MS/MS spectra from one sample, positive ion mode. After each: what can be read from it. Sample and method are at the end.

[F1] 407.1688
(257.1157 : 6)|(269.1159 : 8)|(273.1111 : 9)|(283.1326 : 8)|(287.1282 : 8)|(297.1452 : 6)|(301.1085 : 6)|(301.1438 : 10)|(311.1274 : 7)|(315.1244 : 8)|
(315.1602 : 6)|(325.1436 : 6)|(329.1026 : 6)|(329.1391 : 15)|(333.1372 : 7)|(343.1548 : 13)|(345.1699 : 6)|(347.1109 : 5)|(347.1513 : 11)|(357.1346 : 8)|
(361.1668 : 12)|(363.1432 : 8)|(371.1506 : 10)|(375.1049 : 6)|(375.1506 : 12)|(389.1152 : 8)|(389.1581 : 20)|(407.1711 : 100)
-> Mass differences fit H2O to 389.1581. tR 5.2 min.

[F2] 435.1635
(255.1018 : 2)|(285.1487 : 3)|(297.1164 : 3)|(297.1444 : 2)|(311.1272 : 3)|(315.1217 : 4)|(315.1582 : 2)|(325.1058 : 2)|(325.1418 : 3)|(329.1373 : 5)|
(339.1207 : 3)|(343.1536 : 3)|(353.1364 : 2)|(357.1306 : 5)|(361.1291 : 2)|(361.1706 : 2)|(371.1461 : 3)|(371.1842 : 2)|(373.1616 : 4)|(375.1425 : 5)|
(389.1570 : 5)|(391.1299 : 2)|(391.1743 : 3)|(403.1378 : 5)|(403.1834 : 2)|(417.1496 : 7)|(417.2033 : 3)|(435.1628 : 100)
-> Ion formula C22H27O9+; adduct and structure open. This scan alone may not settle the call. Confidence 0.97. tR 5.3 min.
Annotated peaks: 285.1487: C18H21O3+; 297.1164: C11H21O9+; 311.1272: C19H19O4+; 315.1217: C18H19O5+; 315.1582: C19H23O4+; 325.1058: C19H17O5+; 325.1418: C20H21O4+; 329.1373: C19H21O5+; 339.1207: C20H19O5+ (loss of C2H8O4); 343.1536: C20H23O5+ (loss of C2H4O4); 353.1364: C21H21O5+ (loss of CH6O4); 357.1306: C20H21O6+ (loss of C2H6O3); 371.1461: C21H23O6+ (loss of CH2O2 + H2O); 375.1425: C20H23O7+ (loss of C2H4O2); 389.1570: C21H25O7+ (loss of CH2O2); 391.1743: C21H27O7+ (loss of CO2); 403.1378: C21H23O8+ (loss of CH4O); 435.1628: precursor

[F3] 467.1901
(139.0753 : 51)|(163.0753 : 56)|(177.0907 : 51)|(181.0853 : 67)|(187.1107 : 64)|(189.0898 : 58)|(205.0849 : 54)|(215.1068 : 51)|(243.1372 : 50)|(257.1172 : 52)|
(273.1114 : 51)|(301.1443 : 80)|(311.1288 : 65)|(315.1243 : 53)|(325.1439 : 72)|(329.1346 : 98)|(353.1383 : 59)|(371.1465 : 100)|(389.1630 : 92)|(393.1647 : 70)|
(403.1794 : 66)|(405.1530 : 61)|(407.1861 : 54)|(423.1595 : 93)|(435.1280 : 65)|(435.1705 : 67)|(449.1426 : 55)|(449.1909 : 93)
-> Ion formula probably C23H31O10+. tR 5.6 min.

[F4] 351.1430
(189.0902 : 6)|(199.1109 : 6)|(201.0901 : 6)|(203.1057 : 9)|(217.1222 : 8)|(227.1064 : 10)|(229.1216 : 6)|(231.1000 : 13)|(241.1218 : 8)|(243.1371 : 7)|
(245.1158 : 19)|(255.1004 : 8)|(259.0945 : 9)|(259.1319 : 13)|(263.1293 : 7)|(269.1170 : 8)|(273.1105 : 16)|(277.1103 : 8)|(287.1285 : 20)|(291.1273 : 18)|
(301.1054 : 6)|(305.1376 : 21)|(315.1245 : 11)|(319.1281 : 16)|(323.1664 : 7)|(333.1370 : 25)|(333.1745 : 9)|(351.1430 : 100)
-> C18H23O7+; most likely C18H22O7 as [M+H]+. No structure assigned. Confidence 0.93. tR 4.7 min.
Annotated peaks: 189.0902: C12H13O2+; 199.1109: C14H15O+; 201.0901: C13H13O2+; 203.1057: C13H15O2+; 217.1222: C14H17O2+; 227.1064: C15H15O2+; 229.1216: C15H17O2+; 231.1000: C14H15O3+; 241.1218: C16H17O2+; 243.1371: C16H19O2+; 245.1158: C15H17O3+; 255.1004: C16H15O3+ (loss of C2H8O4); 259.0945: C15H15O4+ (loss of C3H8O3); 259.1319: C16H19O3+ (loss of C2H4O4); 269.1170: C17H17O3+ (loss of CH6O4); 273.1105: C16H17O4+ (loss of C2H6O3); 301.1054: C17H17O5+ (loss of CH6O2); 305.1376: C17H21O5+ (loss of CH2O2); 351.1430: precursor

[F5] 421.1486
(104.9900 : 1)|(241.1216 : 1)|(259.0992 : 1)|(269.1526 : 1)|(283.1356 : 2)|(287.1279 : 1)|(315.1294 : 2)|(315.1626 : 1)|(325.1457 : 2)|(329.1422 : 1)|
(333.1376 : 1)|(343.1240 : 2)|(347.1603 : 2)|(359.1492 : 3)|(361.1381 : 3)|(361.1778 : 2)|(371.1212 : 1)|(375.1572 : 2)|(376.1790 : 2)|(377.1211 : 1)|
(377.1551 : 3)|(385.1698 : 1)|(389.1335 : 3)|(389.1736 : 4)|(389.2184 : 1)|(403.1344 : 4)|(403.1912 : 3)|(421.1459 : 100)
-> Ion formula C21H25O9+; adduct and structure open. This scan alone may not settle the call. tR 4.7 min.

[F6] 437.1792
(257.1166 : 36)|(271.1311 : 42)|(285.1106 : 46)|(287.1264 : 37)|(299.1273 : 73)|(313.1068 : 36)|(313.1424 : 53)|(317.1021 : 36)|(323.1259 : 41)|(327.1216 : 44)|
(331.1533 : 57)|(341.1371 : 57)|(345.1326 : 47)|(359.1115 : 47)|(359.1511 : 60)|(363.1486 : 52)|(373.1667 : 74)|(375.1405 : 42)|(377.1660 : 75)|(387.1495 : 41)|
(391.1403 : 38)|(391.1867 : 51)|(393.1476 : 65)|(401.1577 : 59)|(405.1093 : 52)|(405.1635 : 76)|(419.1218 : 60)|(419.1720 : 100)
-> Ion formula probably C22H29O9+. tR 5.2 min.

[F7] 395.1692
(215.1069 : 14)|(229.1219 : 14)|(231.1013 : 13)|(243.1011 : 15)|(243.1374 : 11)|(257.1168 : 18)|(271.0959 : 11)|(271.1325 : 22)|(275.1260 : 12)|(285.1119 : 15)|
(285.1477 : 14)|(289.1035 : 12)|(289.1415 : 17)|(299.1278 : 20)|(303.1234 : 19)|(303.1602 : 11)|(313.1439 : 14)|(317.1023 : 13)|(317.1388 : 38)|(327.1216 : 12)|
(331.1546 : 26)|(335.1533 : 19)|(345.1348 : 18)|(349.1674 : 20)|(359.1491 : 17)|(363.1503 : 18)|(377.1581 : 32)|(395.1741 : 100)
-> Tentative formulas, best first: C21H23N4O4+ 0.08. Mass differences fit H2O to 377.1581. tR 5.4 min.

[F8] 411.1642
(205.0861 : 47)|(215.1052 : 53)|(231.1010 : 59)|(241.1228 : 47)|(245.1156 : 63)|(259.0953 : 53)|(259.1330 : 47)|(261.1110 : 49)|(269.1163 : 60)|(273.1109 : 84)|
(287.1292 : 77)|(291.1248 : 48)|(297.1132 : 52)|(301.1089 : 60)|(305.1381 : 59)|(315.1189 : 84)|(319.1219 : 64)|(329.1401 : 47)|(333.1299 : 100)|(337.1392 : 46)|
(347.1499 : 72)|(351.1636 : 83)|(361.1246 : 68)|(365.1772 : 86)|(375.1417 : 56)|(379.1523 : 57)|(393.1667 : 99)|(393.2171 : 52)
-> Ion formula C20H27O9+; adduct and structure open. This scan alone may not settle the call. tR 5.2 min.

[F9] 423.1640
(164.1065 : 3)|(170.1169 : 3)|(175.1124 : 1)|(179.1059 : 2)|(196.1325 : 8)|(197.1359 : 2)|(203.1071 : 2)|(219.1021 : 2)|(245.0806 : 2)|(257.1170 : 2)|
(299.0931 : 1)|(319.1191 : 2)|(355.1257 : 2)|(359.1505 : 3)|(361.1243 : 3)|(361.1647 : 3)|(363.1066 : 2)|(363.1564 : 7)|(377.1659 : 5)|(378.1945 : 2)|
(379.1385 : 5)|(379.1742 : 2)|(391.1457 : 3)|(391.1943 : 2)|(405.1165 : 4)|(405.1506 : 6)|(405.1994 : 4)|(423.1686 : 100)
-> Mass differences fit CO2 to 379.1742. Low-mass fragments fit 170.1169 C9H16NO2+, 164.1065 C10H14NO+. tR 4.8 min.

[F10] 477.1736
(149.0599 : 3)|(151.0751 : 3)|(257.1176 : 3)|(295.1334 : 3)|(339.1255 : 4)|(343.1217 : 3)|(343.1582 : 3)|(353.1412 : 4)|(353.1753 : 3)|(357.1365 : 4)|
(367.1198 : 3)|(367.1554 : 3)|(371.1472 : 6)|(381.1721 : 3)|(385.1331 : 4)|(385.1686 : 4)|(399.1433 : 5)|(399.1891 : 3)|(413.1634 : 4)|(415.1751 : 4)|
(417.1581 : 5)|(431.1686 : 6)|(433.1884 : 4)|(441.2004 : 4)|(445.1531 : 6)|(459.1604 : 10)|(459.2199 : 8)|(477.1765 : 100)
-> Mass differences fit CH2O2 to 431.1686. Low-mass fragments fit 151.0751 C9H11O2+. tR 5.0 min.

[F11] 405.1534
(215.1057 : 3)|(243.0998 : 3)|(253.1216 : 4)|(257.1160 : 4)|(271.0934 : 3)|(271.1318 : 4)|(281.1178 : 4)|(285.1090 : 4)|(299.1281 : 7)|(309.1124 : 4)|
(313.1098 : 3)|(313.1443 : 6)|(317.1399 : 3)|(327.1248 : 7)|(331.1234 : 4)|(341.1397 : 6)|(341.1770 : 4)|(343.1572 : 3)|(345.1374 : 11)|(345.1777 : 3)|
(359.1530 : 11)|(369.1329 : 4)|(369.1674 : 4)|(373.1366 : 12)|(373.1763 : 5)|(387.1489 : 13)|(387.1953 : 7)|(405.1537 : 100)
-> Ion formula probably C21H25O8+. tR 4.7 min.

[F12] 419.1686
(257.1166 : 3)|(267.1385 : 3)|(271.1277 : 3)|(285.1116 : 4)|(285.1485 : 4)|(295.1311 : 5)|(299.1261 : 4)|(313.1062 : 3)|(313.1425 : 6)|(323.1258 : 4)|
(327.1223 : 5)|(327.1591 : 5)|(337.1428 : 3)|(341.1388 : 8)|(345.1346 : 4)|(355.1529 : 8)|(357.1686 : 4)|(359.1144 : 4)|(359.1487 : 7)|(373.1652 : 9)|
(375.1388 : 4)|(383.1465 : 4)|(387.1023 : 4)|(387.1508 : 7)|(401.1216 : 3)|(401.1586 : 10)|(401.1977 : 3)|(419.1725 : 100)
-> Mass differences fit 2 H2O to 383.1465, CH2O2 + H2O to 355.1529, C6H10O5 to 257.1166. tR 5.2 min.

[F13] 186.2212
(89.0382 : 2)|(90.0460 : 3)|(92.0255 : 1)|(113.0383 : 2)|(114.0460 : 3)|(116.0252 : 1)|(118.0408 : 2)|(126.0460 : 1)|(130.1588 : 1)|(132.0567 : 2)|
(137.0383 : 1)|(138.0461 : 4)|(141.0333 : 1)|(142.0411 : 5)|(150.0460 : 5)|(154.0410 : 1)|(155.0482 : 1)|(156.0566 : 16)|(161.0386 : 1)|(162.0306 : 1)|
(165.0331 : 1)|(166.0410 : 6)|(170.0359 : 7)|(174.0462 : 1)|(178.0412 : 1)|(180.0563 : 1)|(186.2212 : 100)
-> Ion formula probably C12H28N+. This spectrum alone may not be enough to confirm it. tR 4.9 min.

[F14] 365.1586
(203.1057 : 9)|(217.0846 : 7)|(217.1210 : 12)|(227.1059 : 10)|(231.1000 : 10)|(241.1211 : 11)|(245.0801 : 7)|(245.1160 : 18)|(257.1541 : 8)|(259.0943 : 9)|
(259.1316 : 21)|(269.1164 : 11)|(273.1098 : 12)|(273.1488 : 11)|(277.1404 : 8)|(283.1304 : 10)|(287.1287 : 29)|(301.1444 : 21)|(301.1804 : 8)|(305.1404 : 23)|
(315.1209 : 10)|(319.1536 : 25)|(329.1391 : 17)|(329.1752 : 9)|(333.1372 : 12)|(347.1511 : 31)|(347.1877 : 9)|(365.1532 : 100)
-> Mass differences fit CH2O2 to 319.1536, C6H10O5 to 203.1057. tR 5.6 min.

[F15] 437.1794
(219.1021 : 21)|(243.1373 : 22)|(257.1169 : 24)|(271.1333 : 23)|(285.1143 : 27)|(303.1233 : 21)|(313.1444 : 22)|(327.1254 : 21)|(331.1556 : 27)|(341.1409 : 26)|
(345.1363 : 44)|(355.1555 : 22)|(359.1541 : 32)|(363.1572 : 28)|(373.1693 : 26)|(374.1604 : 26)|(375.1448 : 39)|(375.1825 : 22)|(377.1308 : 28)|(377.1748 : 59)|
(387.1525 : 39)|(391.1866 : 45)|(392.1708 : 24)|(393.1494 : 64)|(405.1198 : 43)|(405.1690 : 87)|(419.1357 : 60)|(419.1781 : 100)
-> Ion formula probably C22H29O9+. This ion alone may not settle the call. tR 4.8 min.

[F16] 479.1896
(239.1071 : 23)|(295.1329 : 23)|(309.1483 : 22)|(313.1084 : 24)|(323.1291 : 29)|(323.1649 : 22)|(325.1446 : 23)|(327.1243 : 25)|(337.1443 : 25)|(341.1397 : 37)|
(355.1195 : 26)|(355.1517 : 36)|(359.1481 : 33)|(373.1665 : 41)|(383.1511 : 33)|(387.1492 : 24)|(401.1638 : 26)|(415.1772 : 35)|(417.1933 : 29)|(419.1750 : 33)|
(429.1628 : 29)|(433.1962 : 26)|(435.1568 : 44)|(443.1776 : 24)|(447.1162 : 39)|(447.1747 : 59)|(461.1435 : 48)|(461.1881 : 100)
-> Ion formula probably C24H31O10+. This scan alone may not settle the call. tR 5.4 min.

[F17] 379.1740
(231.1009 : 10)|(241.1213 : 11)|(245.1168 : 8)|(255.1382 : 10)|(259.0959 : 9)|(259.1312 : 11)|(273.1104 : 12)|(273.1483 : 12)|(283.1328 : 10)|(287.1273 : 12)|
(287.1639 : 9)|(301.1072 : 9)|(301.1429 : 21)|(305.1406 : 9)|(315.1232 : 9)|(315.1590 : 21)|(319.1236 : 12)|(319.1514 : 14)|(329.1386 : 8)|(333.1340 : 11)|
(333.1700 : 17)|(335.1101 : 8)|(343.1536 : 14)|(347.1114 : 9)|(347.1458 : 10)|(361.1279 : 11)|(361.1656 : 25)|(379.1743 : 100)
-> C20H27O7+; most likely C20H26O7 as [M+H]+. No structure assigned. Confidence 0.96. tR 5.7 min.
Annotated peaks: 231.1009: C14H15O3+; 241.1213: C16H17O2+; 245.1168: C15H17O3+; 259.0959: C15H15O4+; 259.1312: C16H19O3+; 273.1104: C16H17O4+; 273.1483: C17H21O3+; 283.1328: C18H19O3+ (loss of C2H8O4); 287.1273: C17H19O4+ (loss of C3H8O3); 287.1639: C18H23O3+ (loss of C2H4O4); 301.1072: C17H17O5+ (loss of C3H10O2); 301.1429: C18H21O4+ (loss of C2H6O3); 315.1590: C19H23O4+ (loss of CH2O2 + H2O); 329.1386: C19H21O5+ (loss of CH6O2); 335.1101: C17H19O7+ (loss of C3H8); 343.1536: C20H23O5+ (loss of 2 H2O); 379.1743: precursor

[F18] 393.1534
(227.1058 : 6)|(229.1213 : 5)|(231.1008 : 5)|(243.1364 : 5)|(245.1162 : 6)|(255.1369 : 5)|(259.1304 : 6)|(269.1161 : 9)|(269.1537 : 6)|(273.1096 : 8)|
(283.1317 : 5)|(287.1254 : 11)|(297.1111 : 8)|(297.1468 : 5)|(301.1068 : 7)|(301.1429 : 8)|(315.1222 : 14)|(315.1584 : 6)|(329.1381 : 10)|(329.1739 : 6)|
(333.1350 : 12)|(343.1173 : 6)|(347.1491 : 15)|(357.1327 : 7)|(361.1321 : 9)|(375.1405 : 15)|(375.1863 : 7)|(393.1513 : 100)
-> C20H25O8+; most likely C20H24O8 as [M+H]+. No structure assigned. Confidence 0.86. tR 5.2 min.
Annotated peaks: 227.1058: C15H15O2+; 229.1213: C15H17O2+; 231.1008: C14H15O3+; 243.1364: C16H19O2+; 245.1162: C15H17O3+; 255.1369: C17H19O2+; 269.1161: C17H17O3+; 269.1537: C18H21O2+; 283.1317: C18H19O3+; 297.1111: C18H17O4+ (loss of C2H8O4); 297.1468: C19H21O3+ (loss of CH4O5); 301.1068: C17H17O5+ (loss of C3H8O3); 301.1429: C18H21O4+ (loss of C2H4O4); 315.1222: C18H19O5+ (loss of C2H6O3); 315.1584: C19H23O4+ (loss of CH2O4); 329.1381: C19H21O5+ (loss of CH2O2 + H2O); 343.1173: C19H19O6+ (loss of CH6O2); 347.1491: C19H23O6+ (loss of CH2O2); 357.1327: C20H21O6+ (loss of 2 H2O); 393.1513: precursor

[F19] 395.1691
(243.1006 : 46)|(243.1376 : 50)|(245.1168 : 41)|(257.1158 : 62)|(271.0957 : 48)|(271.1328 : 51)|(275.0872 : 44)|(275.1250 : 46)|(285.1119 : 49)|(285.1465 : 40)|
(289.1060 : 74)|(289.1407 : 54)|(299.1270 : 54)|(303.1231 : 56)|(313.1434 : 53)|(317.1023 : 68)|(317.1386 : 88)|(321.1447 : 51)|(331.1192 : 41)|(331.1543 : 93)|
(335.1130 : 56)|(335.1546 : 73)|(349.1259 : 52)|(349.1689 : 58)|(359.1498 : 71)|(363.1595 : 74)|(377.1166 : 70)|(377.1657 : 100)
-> C20H27O8+; most likely C20H26O8 as [M+H]+. No structure assigned. tR 4.8 min.

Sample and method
Source given for the study: environmental samples
MS platform: Q Exactive
Run details: material: deep seawater dissolved organic matter; setting: GOSHIP cruise, Pacific, deep water (>500 m)
Study: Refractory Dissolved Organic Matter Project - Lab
Tags: dissolved organic matter
